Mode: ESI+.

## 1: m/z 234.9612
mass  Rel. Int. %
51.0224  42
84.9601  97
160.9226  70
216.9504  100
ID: Likely inorganic or metal-containing ion.

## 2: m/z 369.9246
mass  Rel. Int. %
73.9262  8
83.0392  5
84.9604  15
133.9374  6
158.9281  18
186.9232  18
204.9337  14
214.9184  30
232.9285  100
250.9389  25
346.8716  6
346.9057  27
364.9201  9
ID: Likely inorganic or metal-containing ion.

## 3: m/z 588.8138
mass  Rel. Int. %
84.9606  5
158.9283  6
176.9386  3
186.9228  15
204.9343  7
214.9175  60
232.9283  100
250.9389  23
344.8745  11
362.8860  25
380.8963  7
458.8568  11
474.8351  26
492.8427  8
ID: Likely inorganic or metal-containing ion.
